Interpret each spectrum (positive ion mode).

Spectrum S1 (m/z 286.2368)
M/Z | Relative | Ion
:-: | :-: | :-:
57.070 | 160 | C4H9+
71.085 | 140 | C5H11+
85.101 | 149 | C6H13+
86.060 | 434 | C4H8NO+
95.085 | 121 | C7H11+ loss of C9H21NO3
104.070 | 301 | C4H10NO2+ loss of C12H22O
109.101 | 136 | C8H13+ loss of C8H19NO3
113.059 | 128 | C6H9O2+ loss of C10H23NO
165.054 | 218 | 
165.163 | 185 | C12H21+ loss of C4H11NO3
245.153 | 1000 | 
246.156 | 108 | 
255.137 | 78 | 
286.237 | 101 | C16H32NO3+ (precursor)
Call: Likely formula C16H31NO3 ([M+H]+, ion C16H32NO3+). Likely class: Carboxylic acids and derivatives. A better scan would help confirm this. (p = 0.80). Retention time: 342 s.

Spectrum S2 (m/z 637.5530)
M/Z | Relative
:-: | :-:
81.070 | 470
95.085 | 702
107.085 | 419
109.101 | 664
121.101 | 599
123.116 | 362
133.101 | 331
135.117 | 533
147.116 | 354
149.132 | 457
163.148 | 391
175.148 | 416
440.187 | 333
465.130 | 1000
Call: Low-mass fragments fit 163.148 C12H19+, 149.132 C11H17+, 147.116 C11H15+, 135.117 C10H15+, 133.101 C10H13+, 123.116 C9H15+, 121.101 C9H13+, 109.101 C8H13+, 107.085 C8H11+, 95.085 C7H11+, 81.070 C6H9+. Retention time: 477 s.

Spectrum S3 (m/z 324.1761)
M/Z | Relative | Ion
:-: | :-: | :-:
71.049 | 219 | C4H7O+
81.070 | 1000 | C6H9+
95.085 | 844 | C7H11+
99.080 | 259 | C6H11O+
123.044 | 443 | C7H7O2+
123.080 | 722 | C8H11O+
134.096 | 201 | C9H12N+ loss of C6H15NaO5
155.106 | 318 | C9H15O2+ loss of C6H12NNaO3
167.033 | 694 | C8H7O4+ loss of C7H20NNaO
169.049 | 273 | C8H9O4+ loss of C7H18NNaO
195.028 | 557 | 
209.151 | 259 | C11H22NaO2+ loss of C4H5NO3
253.140 | 236 | C12H22NaO4+ loss of C3H5NO
324.177 | 281 | C15H27NNaO5+ (precursor)
Call: Ion formula probably C15H27NNaO5+. A better scan would help confirm this. (p = 0.63). Retention time: 253 s.

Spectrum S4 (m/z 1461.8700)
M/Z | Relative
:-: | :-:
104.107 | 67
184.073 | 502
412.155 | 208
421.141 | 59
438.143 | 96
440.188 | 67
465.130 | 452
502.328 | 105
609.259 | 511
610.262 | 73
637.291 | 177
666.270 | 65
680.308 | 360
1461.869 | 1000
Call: Low-mass fragments fit 104.107 C5H14NO+. Retention time: 552 s.

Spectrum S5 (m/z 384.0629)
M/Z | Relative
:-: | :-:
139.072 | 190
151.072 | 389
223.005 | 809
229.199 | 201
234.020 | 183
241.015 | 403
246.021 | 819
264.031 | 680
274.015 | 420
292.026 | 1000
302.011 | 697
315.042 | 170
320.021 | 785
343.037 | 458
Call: No annotation. Retention time: 132 s.

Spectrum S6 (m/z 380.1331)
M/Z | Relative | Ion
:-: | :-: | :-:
73.028 | 395 | C3H5O2+
86.096 | 408 | C5H12N+
101.023 | 1000 | C4H5O3+
120.080 | 501 | C8H10N+
132.080 | 371 | C9H10N+
133.064 | 387 | C9H9O+
136.075 | 512 | C8H10NO+
159.080 | 328 | C11H11O+
161.059 | 690 | C10H9O2+
176.070 | 425 | C10H10NO2+
202.086 | 435 | C12H12NO2+ loss of C6H10O6
208.096 | 513 | C11H14NO3+ loss of C7H8O5
227.022 | 784 | 
380.136 | 382 | C18H22NO8+ (precursor)
Call: Likely formula C18H21NO8 ([M+H]+, ion C18H22NO8+). A better scan would help confirm this. (p = 0.72). Retention time: 156 s.
Ranked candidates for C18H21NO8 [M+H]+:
CCC=C1C=CC(=O)C(OC(=O)CCC(=O)O)C12C(=O)N(OC)C1(C)OC21 (in silico): 0.11
something else: 0.89

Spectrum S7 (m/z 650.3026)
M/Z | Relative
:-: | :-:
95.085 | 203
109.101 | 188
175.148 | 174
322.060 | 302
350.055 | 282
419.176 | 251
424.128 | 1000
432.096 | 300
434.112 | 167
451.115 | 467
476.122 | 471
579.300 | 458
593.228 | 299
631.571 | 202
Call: Low-mass fragments fit 109.101 C8H13+, 95.085 C7H11+. Retention time: 485 s.

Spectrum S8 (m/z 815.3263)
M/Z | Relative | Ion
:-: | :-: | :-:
195.062 | 572 | C8H12NaO4+
213.073 | 144 | C8H14NaO5+
281.099 | 1000 | C12H18NaO6+
282.102 | 81 | 
299.109 | 163 | C12H20NaO7+
367.135 | 626 | C16H24NaO8+
368.138 | 67 | 
385.146 | 150 | C16H26NaO9+
453.172 | 348 | C20H30NaO10+
471.182 | 152 | C20H32NaO11+
539.209 | 177 | C24H36NaO12+
557.219 | 91 | C24H38NaO13+
625.245 | 85 | C28H42NaO14+ loss of C8H14O5
815.327 | 535 | C36H56NaO19+ (precursor)
Call: Likely CC(O)CC(=O)OC(C)CC(=O)OC(C)CC(=O)OC(C)CC(=O)OC(C)CC(=O)OC(C)CC(=O)OC(C)CC(=O)OC(C)CC(=O)OC(C)CC(=O)O (C36H56O19, [M+Na]+). Likely class: Carboxylic acids and derivatives. (p = 0.79). Retention time: 352 s.
Ranked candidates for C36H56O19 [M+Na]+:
CC(O)CC(=O)OC(C)CC(=O)OC(C)CC(=O)OC(C)CC(=O)OC(C)CC(=O)OC(C)CC(=O)OC(C)CC(=O)OC(C)CC(=O)OC(C)CC(=O)O: 0.79
something else: 0.21

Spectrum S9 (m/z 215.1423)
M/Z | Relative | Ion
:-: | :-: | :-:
81.070 | 72 | C6H9+ loss of C9H10O
95.085 | 98 | C7H11+ loss of C8H8O
105.070 | 74 | C8H9+ loss of C7H10O
145.101 | 146 | C11H13+ loss of C4H6O
155.070 | 73 | 
155.085 | 80 | C12H11+ loss of C3H8O
159.080 | 121 | C11H11O+ loss of C4H8
159.116 | 86 | C12H15+ loss of C3H4O
172.096 | 305 | 
173.097 | 108 | 
182.109 | 81 | C14H14+•
187.148 | 135 | C14H19+ loss of CO
197.132 | 294 | C15H17+ loss of H2O
215.143 | 1000 | C15H19O+ (precursor)
Call: Ion formula C15H19O+; adduct and structure open. Likely class: Prenol lipids. (p = 1.00). Retention time: 279 s.

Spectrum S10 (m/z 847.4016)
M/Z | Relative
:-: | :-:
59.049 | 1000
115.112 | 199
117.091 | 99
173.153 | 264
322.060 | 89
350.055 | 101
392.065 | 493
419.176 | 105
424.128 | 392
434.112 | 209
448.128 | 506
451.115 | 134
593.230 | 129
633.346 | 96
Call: Low-mass fragments fit 173.153 C10H21O2+, 117.091 C6H13O2+, 115.112 C7H15O+, 59.049 C3H7O+. Retention time: 502 s.

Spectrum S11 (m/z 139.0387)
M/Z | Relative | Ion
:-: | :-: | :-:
65.039 | 95 | C5H5+ loss of C2H2O3
67.054 | 73 | C5H7+ loss of C2O3
83.049 | 110 | C5H7O+ loss of C2O2
93.033 | 103 | C6H5O+ loss of CH2O2
93.070 | 99 | 
95.049 | 79 | C6H7O+ loss of CO2
97.028 | 100 | C5H5O2+ loss of C2H2O
111.044 | 116 | C6H7O2+ loss of CO
111.080 | 61 | 
120.044 | 452 | 
120.052 | 101 | 
121.028 | 1000 | C7H5O2+ loss of H2O
122.031 | 74 | 
139.039 | 243 | C7H7O3+ (precursor)
Call: Likely formula C7H6O3 ([M+H]+, ion C7H7O3+). (p = 0.77). Retention time: 135 s.
Ranked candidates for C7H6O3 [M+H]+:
3-(furan-2-yl)prop-2-enoic acid, O=C(O)C=Cc1ccco1: 0.07
5-(2-oxopropylidene)furan-2-one, CC(=O)C=C1C=CC(=O)O1: 0.05
something else: 0.88

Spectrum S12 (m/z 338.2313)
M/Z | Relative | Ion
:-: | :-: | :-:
55.054 | 223 | C4H7+
67.054 | 490 | C5H7+
69.070 | 409 | C5H9+
81.070 | 686 | C6H9+
83.085 | 308 | C6H11+
93.070 | 213 | C7H9+
95.085 | 659 | C7H11+
97.101 | 219 | C7H13+
109.101 | 377 | C8H13+
161.132 | 442 | C12H17+ loss of C7H15NO4
212.971 | 214 | 
226.950 | 333 | 
240.966 | 1000 | 
261.184 | 221 | C17H25O2+ loss of C2H7NO2
Call: Likely formula C19H28O4 ([M+NH4]+, ion C19H32NO4+). (p = 0.84). Retention time: 369 s.

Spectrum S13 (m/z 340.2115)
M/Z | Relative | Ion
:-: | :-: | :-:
55.018 | 114 | C3H3O+
85.028 | 67 | C4H5O2+
95.085 | 59 | C7H11+
105.070 | 70 | C8H9+
119.085 | 66 | C9H11+
139.039 | 102 | C7H7O3+
141.054 | 116 | C7H9O3+ loss of C11H21NO2
145.101 | 130 | C11H13+ loss of C7H17NO5
147.116 | 354 | C11H15+ loss of C7H15NO5
187.148 | 161 | C14H19+ loss of C4H11NO5
197.132 | 292 | C15H17+ loss of C3H13NO5
215.142 | 1000 | C15H19O+ loss of C3H11NO4
216.146 | 94 | 
305.174 | 81 | C18H25O4+ loss of H2O + NH3
Call: Likely formula C18H26O5 ([M+NH4]+, ion C18H30NO5+). (p = 0.89). Retention time: 278 s.

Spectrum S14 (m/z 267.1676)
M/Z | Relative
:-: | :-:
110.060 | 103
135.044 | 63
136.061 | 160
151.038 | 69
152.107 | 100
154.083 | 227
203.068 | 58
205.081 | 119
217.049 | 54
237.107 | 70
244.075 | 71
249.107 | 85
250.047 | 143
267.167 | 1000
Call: Ion formula probably C12H24N2NaO3+. Another ion of the same compound would help confirm this. Retention time: 140 s.

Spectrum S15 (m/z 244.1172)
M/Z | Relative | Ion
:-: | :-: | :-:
62.060 | 130 | 
81.070 | 132 | C6H9+ loss of C5H9NO5
86.096 | 401 | 
95.085 | 78 | C7H11+ loss of C4H7NO5
102.091 | 827 | 
103.094 | 64 | 
123.117 | 268 | C9H15+ loss of C2H3NO5
128.107 | 70 | 
151.072 | 721 | 
163.073 | 199 | 
165.090 | 105 | 
181.049 | 1000 | C9H9O4+ loss of C2H9NO
181.083 | 250 | 
199.060 | 742 | C9H11O5+ loss of C2H7N
Call: Ion formula probably C11H18NO5+. (p = 0.81). Retention time: 117 s.

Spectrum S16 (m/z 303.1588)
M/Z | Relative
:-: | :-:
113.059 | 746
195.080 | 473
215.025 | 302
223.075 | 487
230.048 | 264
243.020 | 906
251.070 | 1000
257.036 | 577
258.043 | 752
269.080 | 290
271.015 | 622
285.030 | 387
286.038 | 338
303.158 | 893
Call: Ion formula probably C18H23O4+. A better scan would help confirm this. Retention time: 399 s.

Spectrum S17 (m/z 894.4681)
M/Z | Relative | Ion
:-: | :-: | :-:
71.085 | 240 | C5H11+
81.033 | 70 | C5H5O+
85.028 | 50 | C4H5O2+
97.028 | 70 | C5H5O2+
97.065 | 186 | C6H9O+
99.080 | 481 | C6H11O+
109.028 | 1000 | C6H5O2+
127.039 | 310 | C6H7O3+
139.039 | 56 | C7H7O3+
169.049 | 245 | C8H9O4+
285.133 | 113 | C14H21O6+
Call: Ion formula probably C42H72NO19+. (p = 0.55). Retention time: 489 s.

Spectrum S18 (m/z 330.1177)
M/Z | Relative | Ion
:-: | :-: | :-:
72.081 | 163 | 
81.033 | 410 | C5H5O+
86.096 | 364 | 
109.028 | 124 | C6H5O2+
114.091 | 383 | 
127.039 | 102 | C6H7O3+
136.075 | 1000 | 
137.079 | 115 | 
141.054 | 273 | C7H9O3+ loss of C7H11NO5
142.086 | 297 | 
155.033 | 168 | C7H7O4+ loss of C7H13NO4
159.065 | 164 | C7H11O4+ loss of C7H9NO4
185.164 | 286 | 
213.159 | 97 | 
Call: Ion formula probably C14H20NO8+. A better scan would help confirm this. (p = 0.88). Retention time: 155 s.

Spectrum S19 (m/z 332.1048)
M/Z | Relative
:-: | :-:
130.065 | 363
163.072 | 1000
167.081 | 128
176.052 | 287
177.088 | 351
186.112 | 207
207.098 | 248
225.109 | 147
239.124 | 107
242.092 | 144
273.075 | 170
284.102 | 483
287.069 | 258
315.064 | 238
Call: Ion formula C16H18N3O3S+; adduct and structure open. A better scan would help confirm this. Retention time: 220 s.

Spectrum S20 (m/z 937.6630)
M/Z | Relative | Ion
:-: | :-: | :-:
100.112 | 99 | C6H14N+
114.055 | 290 | C5H8NO2+
157.097 | 152 | C7H13N2O2+
175.107 | 81 | C7H15N2O3+
194.117 | 393 | C11H16NO2+
213.159 | 86 | C11H21N2O2+
340.222 | 74 | 
368.256 | 84 | C20H30N7+
453.306 | 595 | 
454.308 | 87 | 
481.301 | 560 | 
482.305 | 95 | 
608.400 | 1000 | C31H54N5O7+
609.402 | 204 | 
Call: Ion formula probably C48H89N8O10+. Another ion of the same compound would help confirm this. (p = 0.51). Retention time: 351 s.

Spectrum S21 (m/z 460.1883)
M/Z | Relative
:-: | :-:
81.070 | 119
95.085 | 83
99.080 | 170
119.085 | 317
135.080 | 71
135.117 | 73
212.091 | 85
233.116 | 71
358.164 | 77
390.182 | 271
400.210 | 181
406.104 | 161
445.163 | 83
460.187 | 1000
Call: Low-mass fragments fit 135.117 C10H15+, 135.080 C9H11O+, 119.085 C9H11+, 99.080 C6H11O+, 95.085 C7H11+, 81.070 C6H9+. Tentative formulas, best first: C23H30N3O5S+ 0.41. Retention time: 352 s.

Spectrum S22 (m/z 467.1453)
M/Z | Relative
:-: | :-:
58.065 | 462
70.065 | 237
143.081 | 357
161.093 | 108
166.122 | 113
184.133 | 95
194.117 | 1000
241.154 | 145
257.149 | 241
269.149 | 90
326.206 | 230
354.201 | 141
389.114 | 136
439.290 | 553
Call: Low-mass fragments fit 166.122 C10H16NO+, 143.081 C6H11N2O2+, 70.065 C4H8N+, 58.065 C3H8N+. Retention time: 342 s.

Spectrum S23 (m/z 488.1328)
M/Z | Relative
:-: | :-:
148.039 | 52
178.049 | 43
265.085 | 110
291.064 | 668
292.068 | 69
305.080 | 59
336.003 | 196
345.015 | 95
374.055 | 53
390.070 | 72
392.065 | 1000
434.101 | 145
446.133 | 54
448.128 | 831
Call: Likely formula C27H21NO8 ([M+H]+, ion C27H22NO8+). Retention time: 328 s.

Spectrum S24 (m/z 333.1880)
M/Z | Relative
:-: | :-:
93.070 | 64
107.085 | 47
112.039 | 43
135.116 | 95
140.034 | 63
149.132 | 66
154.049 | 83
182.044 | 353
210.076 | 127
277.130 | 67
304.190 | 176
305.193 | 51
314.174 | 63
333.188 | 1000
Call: Probably not a sample metabolite as such: calcium adduct ion, CaC14H33N2O2S+. (p = 0.55). Retention time: 324 s.

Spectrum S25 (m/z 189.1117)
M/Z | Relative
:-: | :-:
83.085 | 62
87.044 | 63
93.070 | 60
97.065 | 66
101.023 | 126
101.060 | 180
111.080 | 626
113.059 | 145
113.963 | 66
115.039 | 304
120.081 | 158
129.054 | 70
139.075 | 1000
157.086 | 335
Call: Neutral losses: CH4O to 157.086. Tentative formulas, best first: C9H17O4+ 0.65. Top candidate: [M+H]+ of C9H16O4. Under C9H17O4+: peaks explained: 157.086 C8H13O3+, 139.075 C8H11O2+, 129.054 C6H9O3+, 115.039 C5H7O3+, 113.059 C6H9O2+, 111.080 C7H11O+, 101.060 C5H9O2+, 101.023 C4H5O3+, 97.065 C6H9O+, 93.070 C7H9+, 87.044 C4H7O2+, 83.085 C6H11+. Retention time: 137 s.

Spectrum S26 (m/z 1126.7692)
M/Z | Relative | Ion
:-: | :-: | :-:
100.112 | 595 | C6H14N+
184.133 | 109 | C10H18NO2+
212.127 | 382 | C11H18NO3+
325.211 | 47 | C17H29N2O4+
452.310 | 1000 | 
453.313 | 112 | 
Call: Ion formula probably C56H104N9O14+. Another ion of the same compound would help confirm this. (p = 0.89). Retention time: 291 s.

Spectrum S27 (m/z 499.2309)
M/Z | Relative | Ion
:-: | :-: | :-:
57.070 | 58 | C4H9+
59.049 | 492 | C3H7O+
67.054 | 223 | C5H7+
95.049 | 1000 | C6H7O+
96.052 | 44 | 
115.111 | 85 | C7H15O+
117.091 | 49 | C6H13O2+
173.153 | 114 | C10H21O2+
181.049 | 47 | C9H9O4+
233.117 | 152 | C14H17O3+
236.149 | 383 | 
249.111 | 112 | C14H17O4+
480.367 | 56 | 
481.221 | 59 | C28H33O7+ loss of H2O
Call: Likely formula C28H34O8 ([M+H]+, ion C28H35O8+). (p = 0.77). Retention time: 396 s.
Ranked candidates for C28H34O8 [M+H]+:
Bisvertinol, CC=CC=CC(=O)C1=C(O)C2(C)C3C(C(=O)C=CC=CC)=C(O)C(C)=C(O)C3(C)OC2(O)C(C)(O)C1: 0.16
CC=CC=CC(O)=C1CC2(C)C3C(=C(O)C=CC=CC)C(O)=C(C)C(=O)C3(C)OC2(O)C(C)(O)C1=O: 0.07
CC=CC=CC(O)=C1C(=O)C(C)=C(O)C2(C)OC3(O)C(C)(O)CC4=C(OC(C=CC)CC4=O)C3(C)C12: 0.05
CC=CC=CC(=O)C1C(=O)C2(C)C(=O)C(C)(O)C1C(C1(C)OC(=O)C(C)C1=O)C2C(=O)CCC=CC: 0.04
something else: 0.68

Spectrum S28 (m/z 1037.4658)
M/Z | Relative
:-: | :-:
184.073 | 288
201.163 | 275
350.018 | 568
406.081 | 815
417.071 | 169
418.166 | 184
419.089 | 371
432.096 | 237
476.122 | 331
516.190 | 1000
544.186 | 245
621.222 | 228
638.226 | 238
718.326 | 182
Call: Unassigned. Retention time: 500 s.

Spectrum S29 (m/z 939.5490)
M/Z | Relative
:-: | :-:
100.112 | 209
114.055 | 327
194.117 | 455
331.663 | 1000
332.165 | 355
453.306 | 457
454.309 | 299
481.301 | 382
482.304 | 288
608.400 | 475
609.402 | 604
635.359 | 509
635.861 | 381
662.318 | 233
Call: Low-mass fragments fit 114.055 C5H8NO2+, 100.112 C6H14N+. Retention time: 349 s.

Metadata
Mass spectrometer: Q Exactive
Run type: pooled QC
Method: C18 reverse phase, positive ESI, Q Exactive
Study: Chemical and Genetic Fungal Diversity
